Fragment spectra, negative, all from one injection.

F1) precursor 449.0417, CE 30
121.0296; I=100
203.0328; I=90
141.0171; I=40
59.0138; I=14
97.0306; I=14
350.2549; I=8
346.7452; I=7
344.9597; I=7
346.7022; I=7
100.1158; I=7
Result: Low-mass fragments fit 97.0306 C5H5O2-, 59.0138 C2H3O2-. Retention 19.2 min.

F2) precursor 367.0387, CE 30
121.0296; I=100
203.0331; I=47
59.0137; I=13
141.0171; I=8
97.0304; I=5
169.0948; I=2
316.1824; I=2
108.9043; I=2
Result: Low-mass fragments fit 97.0304 C5H5O2-, 59.0137 C2H3O2-. Retention 19.4 min.

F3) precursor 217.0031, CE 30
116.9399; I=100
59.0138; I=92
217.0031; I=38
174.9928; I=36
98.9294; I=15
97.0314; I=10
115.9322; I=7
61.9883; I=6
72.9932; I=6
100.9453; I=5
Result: Mass differences fit C2H2O to 174.9928. Low-mass fragments fit 72.9932 C2HO3-, 59.0138 C2H3O2-. Retention 19.5 min.

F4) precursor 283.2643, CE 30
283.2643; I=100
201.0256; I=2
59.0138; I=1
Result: Ion formula C18H35O2-; adduct and structure open. Retention 19.5 min.

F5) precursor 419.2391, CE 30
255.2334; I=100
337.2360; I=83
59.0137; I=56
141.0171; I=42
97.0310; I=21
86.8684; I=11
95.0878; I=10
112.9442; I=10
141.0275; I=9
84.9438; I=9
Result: Low-mass fragments fit 95.0878 C7H11-, 59.0137 C2H3O2-. Retention 19.9 min.

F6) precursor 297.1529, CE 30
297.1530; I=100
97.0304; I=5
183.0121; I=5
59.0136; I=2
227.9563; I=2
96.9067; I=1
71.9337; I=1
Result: Formula candidates: C16H25O3S- (62% of fragment height). Top candidate: [M-H]- of C16H26O3S. Under C16H25O3S-: assigned ions: 183.0121 C8H7O3S-, 97.0304 C5H5O2-, 59.0136 C2H3O2-. Retention 20.2 min.

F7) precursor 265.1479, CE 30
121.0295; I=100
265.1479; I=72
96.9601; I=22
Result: Ion formula C12H25O4S-; adduct and structure open. The spectrum may be mixed. Retention 20.4 min.

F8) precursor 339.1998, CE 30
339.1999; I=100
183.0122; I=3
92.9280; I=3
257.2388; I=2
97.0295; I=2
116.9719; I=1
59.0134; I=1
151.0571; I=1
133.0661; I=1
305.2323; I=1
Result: Best ion formula, uncertain: C19H31O3S-. Retention 20.5 min.

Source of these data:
Source: Mus musculus
Instrument: Thermo Q Exactive Plus Orbitrap
Study design: Mouse N2A cells lacking Piezo1 were transfected with an empty tdTomato vector (mock), TMEM120A or TMEM120B. Lipid profiles were compared to test whether TMEM120A changes cellular lipid content, which could explain its inhibition of PIEZO2 channels.
Preparation in this study: Cell pellets extracted with methyl-tert-butyl ether in HCl/methanol with SPLASH lipid standards; organic phase dried. Reversed-phase C18 LC (Vanquish Horizon), Q Exactive Plus, positive and negative modes, ddMS2.
This injection: strain: N2A Piezo1 knockout cell line; method: negative ionization, reversed phase lipidomics; time: 48 hours after transfection; material: Neuro2A cells
Dataset: Analysis of lipid profiles of N2A-Pz1-KO cells expressing tdTOMATO-vector (mock), TMEM120A, or TMEM120B
